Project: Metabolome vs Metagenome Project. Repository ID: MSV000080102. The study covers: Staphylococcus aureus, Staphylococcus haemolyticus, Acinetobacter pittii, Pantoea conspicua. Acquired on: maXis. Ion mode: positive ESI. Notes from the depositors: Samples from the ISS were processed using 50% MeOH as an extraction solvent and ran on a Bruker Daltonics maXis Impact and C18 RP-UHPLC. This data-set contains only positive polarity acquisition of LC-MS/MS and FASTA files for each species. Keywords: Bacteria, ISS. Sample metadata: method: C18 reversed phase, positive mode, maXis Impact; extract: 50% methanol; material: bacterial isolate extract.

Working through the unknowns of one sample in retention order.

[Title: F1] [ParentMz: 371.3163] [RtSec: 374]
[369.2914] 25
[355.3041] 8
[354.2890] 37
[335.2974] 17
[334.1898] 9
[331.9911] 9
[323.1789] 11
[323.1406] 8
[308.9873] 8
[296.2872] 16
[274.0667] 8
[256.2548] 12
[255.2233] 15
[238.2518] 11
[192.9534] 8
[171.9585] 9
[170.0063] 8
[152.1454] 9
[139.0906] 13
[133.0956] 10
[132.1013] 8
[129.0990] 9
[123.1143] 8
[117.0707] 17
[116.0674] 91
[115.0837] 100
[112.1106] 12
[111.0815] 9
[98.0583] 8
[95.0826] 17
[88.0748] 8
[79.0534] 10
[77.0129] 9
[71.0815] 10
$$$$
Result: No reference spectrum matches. No formula scored well. Losses from the precursor: NH3 to 354.2890. Low-mass fragments fit 88.0748 C4H10NO+, 79.0534 C6H7+.

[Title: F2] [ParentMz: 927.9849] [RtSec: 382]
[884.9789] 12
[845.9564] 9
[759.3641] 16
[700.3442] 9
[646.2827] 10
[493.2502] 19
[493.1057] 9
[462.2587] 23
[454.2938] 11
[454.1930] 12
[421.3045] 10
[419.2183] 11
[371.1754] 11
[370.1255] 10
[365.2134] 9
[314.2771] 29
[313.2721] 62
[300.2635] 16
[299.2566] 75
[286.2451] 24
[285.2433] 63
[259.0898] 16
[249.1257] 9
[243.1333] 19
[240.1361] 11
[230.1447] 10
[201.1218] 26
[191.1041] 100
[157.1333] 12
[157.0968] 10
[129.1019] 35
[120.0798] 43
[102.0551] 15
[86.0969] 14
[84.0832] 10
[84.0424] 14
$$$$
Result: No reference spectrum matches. No formula scored well. Losses from the precursor: HNCO to 884.9789. Low-mass fragments fit 120.0798 C8H10N+, 102.0551 C4H8NO2+, 86.0969 C5H12N+. Often a marker: 120.0798 (phenylalanine immonium); isomers are possible.

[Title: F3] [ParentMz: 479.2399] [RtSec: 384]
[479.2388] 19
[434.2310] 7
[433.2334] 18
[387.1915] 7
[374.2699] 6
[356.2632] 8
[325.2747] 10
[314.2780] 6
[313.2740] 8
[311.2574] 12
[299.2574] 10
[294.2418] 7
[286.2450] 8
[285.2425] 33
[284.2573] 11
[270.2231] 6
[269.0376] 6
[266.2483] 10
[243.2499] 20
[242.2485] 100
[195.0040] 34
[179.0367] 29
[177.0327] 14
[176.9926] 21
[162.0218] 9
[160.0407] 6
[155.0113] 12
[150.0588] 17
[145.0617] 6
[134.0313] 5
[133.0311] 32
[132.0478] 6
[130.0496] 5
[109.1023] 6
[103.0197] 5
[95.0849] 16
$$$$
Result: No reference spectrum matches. No formula scored well. Losses from the precursor: CH2O2 to 433.2334. Low-mass fragments fit 130.0496 C5H8NO3+, 95.0849 C7H11+.

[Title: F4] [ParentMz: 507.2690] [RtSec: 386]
[507.2661] 6 (precursor)
[453.1955] 5
[449.2056] 3
[435.1817] 4
[397.1656] 2
[356.1234] 2
[337.2718] 5
[315.2782] 3
[314.2770] 11
[313.2723] 41 (C19H37O3+)
[311.2620] 3
[303.0159] 2
[299.2544] 3
[297.2000] 3
[275.2572] 4
[269.0370] 3
[257.2476] 3
[242.2541] 3
[228.9768] 2
[210.9708] 3
[200.0146] 3
[196.0104] 3
[195.0030] 100 (C3H9NaO6P+)
[192.9570] 2
[190.9637] 2
[176.9928] 11 (C3H7NaO5P+)
[154.9390] 2
[147.0968] 2
[136.9289] 3
[109.1002] 6 (C8H13+)
[102.0688] 2
[98.1052] 2
[95.0846] 2
[89.0576] 2
[82.0838] 2
[81.0690] 2
$$$$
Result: Likely the lipid LPG 16:0 (C22H45O9P, [M+Na]+). (p = 0.81)

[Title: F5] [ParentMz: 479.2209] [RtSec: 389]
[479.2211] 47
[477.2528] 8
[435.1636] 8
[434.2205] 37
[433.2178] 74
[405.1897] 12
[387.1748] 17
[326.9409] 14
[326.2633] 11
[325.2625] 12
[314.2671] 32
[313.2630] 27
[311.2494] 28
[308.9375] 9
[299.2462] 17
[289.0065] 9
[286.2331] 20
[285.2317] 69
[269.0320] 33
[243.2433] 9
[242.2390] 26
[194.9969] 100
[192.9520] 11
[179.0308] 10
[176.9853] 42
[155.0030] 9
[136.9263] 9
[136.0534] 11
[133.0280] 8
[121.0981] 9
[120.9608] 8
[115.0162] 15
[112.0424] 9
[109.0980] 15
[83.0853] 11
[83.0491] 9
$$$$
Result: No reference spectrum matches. No formula scored well. Low-mass fragments fit 83.0853 C6H11+.

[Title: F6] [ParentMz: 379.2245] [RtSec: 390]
[311.1838] 4
[285.1062] 4
[282.9018] 5
[275.1879] 5
[266.9306] 5
[246.9933] 5
[210.9442] 5
[207.2304] 5
[207.2100] 5 (C15H27+)
[197.1427] 5
[172.9527] 4
[171.1196] 5
[169.0999] 5
[169.0253] 5 (C4H10O5P+)
[168.9189] 5
[157.0109] 5
[156.0130] 11
[155.0106] 100 (C3H8O5P+)
[152.0369] 5
[139.1494] 5
[137.1335] 6
[136.9307] 8
[131.0219] 5
[123.1161] 9 (C9H15+)
[120.0763] 5
[112.9973] 5
[111.1181] 5
[110.1041] 8
[109.0991] 8
[98.9851] 60
[97.0976] 4
[95.0849] 10 (C7H11+)
[85.1008] 8 (C6H13+)
[84.0459] 6
[83.0882] 8
[80.9738] 11 (H2O3P+)
$$$$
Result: Tentative composition C18H36O6P+. (p = 0.70)

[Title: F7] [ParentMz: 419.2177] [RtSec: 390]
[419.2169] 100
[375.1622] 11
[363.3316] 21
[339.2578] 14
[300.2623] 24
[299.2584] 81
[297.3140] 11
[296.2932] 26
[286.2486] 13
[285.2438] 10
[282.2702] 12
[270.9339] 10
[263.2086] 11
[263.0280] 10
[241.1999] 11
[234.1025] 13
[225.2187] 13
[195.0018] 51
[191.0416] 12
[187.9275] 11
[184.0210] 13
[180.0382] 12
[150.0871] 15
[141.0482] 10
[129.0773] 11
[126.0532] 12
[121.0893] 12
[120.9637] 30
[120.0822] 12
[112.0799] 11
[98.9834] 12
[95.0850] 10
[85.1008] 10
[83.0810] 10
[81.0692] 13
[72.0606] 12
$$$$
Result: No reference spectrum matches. No formula scored well. Low-mass fragments fit 95.0850 C7H11+, 85.1008 C6H13+, 81.0692 C6H9+.

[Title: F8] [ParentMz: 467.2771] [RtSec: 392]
[449.2599] 3
[419.1803] 2
[325.2710] 3
[315.2829] 3
[314.2770] 16
[313.2732] 65 (C19H37O3+)
[313.0205] 2
[311.2556] 3
[299.2581] 100 (C18H35O3+)
[296.2926] 3
[294.2760] 2
[257.2487] 5 (C16H33O2+)
[247.0555] 3
[239.2394] 3
[229.0473] 3
[221.2222] 4
[173.0211] 7 (C3H10O6P+)
[156.0347] 3
[156.0085] 3
[155.0098] 69 (C3H8O5P+)
[151.1484] 3
[137.1328] 6 (C10H17+)
[137.0006] 4
[134.9950] 2
[125.0944] 2
[123.1142] 4
[113.1349] 3
[111.1166] 2
[109.0997] 10
[107.0832] 4
[98.9839] 21 (H4O4P+)
[95.0848] 16 (C7H11+)
[85.0994] 2
[83.0882] 5
[81.0692] 3
[48.9819] 2
$$$$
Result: Tentative composition C22H44O8P+. Likely class: Glycerophospholipids. (p = 0.76)

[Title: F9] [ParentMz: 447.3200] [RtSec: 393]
[447.3191] 100 (precursor)
[445.2584] 1
[387.8630] 1
[379.2628] 1
[374.6737] 1
[368.8591] 1
[333.8977] 1
[332.1021] 1
[314.2812] 1 (C20H37NNa+)
[298.2927] 1
[291.1125] 1
[285.8857] 1
[282.8485] 1
[252.7239] 1
[244.2228] 1
[225.0907] 1
[211.1066] 3 (C10H15N2O3+)
[211.0368] 1
[207.0532] 1
[196.0855] 1
[195.0825] 1
[194.0797] 11
[193.0955] 2 (C8H14N2NaO2+)
[193.0252] 1
[167.0819] 1
[155.0087] 1
[151.0796] 1
[150.0876] 3
[149.0564] 1
[140.8477] 1
[136.9292] 1
[125.0790] 1
[110.9904] 1
[108.0487] 1
[95.0874] 1
[82.9162] 1
$$$$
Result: C24H44N2NaO4+; most likely C24H44N2O4 as [M+Na]+. No structure assigned. Likely class: Carboxylic acids and derivatives. A better scan would help confirm this. (p = 0.83)

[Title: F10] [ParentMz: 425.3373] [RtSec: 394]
[425.3428] 2
[407.3370] 2
[383.3271] 2
[367.3025] 4
[366.2996] 7 (C22H40NO3+ (loss of C2H5NO))
[190.1261] 8
[189.1238] 85 (C8H17N2O3+)
[173.1010] 5
[172.0968] 31 (C8H14NO3+)
[171.1137] 2
[169.0243] 3
[154.0858] 6 (C8H12NO2+)
[131.0897] 3
[130.0862] 12 (C6H12NO2+)
[129.1018] 12 (C6H13N2O+)
[126.0901] 6
[125.0600] 2
[113.0785] 8
[113.0604] 2
[112.9976] 4
[112.0758] 100 (C6H10NO+)
[95.0488] 4
[94.0642] 2
$$$$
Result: C24H45N2O4+; most likely C24H44N2O4 as [M+H]+. No structure assigned. (p = 0.88)

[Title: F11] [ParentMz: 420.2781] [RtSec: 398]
[345.2271] 3
[344.2230] 10 (C18H34NO3S+ (loss of C3H8O2))
[313.2566] 7
[312.2526] 23 (C18H34NO3+)
[311.2585] 3
[300.2611] 4
[299.2578] 9 (C18H35O3+)
[284.2509] 3
[266.2495] 10
[244.2598] 2
[242.2448] 5
[197.0635] 3
[196.0632] 30 (C6H14NO4S+)
[181.0382] 5
[180.0390] 12
[179.0373] 100 (C6H11O4S+)
[178.0525] 6 (C6H12NO3S+)
[161.0243] 5
[160.0432] 3
[150.0568] 8
[137.1347] 3
[133.0308] 8 (C5H9O2S+)
[132.0466] 4 (C5H10NOS+)
[122.0252] 9
[122.0066] 3
[120.9964] 3
[120.0802] 3
[120.0106] 17 (C3H6NO2S+)
[115.0208] 4
[112.9998] 2
[109.0987] 5
[107.0152] 13 (C3H7O2S+)
[104.9988] 3
[95.0847] 4
[93.0696] 4
[87.0243] 4
$$$$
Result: C21H42NO5S+; most likely C21H41NO5S as [M+H]+. No structure assigned. (p = 0.89).
Chance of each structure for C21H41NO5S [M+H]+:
  CCCCCCCCCCCCCCC(=O)NC(CSCC(O)CO)C(=O)O (in silico) 23%
  not listed 77%

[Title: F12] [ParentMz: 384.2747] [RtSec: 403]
[343.2258] 4
[237.2218] 7 (C16H29O+)
[219.2107] 6 (C16H27+)
[161.0878] 4
[151.1510] 5
[150.0644] 4
[149.1314] 4
[149.0647] 8
[148.0931] 5
[148.0608] 84 (C5H10NO4+)
[148.0291] 4
[137.1311] 4
[137.1006] 4
[135.1169] 11 (C10H15+)
[131.0526] 9
[130.0499] 100 (C5H8NO3+)
[123.1160] 5 (C9H15+)
[121.1021] 15
[119.0874] 5
[118.9182] 5
[115.0886] 4
[109.1035] 4
[107.0847] 6 (C8H11+)
[103.0530] 5
[102.0555] 59 (C4H8NO2+)
[97.1006] 8 (C7H13+)
[96.0506] 4
[95.0854] 12 (C7H11+)
[93.0689] 6 (C7H9+)
[91.0555] 7
[90.0548] 6 (C3H8NO2+)
[85.0468] 5
[84.0433] 40 (C4H6NO+)
[83.0863] 4
[79.0540] 5 (C6H7+)
[55.0267] 4
$$$$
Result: Tentatively the lipid FA 16:1 amide of glutamic acid (C21H37NO5, [M+H]+). (p = 0.60)

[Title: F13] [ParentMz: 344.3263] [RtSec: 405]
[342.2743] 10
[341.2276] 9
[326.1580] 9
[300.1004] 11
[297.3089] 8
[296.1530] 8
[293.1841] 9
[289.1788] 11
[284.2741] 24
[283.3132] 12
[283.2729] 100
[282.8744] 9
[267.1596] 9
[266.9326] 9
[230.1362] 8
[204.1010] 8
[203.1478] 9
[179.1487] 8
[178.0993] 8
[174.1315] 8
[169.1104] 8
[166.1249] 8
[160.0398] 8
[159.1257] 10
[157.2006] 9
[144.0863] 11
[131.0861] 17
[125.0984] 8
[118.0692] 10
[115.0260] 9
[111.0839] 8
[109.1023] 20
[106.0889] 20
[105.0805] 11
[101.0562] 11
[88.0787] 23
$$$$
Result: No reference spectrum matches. Candidate ion formulas, none certain: C19H42N3O2+ (score 0.10, explains 22%). Low-mass fragments fit 131.0861 C10H11+.

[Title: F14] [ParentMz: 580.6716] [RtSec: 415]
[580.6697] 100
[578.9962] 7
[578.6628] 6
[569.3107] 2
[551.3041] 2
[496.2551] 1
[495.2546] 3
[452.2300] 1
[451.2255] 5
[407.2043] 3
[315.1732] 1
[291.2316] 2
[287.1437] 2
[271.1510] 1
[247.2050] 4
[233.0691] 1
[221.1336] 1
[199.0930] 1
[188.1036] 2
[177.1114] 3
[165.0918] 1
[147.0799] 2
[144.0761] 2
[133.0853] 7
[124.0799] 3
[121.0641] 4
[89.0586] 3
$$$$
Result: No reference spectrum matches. No formula scored well. Low-mass fragments fit 165.0918 C10H13O2+, 144.0761 C5H10N3O2+, 89.0586 C4H9O2+. Often a marker: 89.0586 (polyethylene glycol unit); isomers are possible.

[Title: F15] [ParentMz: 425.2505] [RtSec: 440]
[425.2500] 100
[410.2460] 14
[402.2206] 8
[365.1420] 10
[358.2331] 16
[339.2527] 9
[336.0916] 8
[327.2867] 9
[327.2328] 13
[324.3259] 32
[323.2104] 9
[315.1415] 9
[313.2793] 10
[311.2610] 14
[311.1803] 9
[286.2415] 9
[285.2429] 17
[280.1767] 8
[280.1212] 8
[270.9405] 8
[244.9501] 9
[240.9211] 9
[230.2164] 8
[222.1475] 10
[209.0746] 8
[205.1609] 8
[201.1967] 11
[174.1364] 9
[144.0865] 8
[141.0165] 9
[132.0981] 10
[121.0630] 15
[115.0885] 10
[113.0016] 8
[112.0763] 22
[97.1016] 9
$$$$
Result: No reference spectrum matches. No formula scored well. Low-mass fragments fit 112.0763 C6H10NO+, 97.1016 C7H13+.
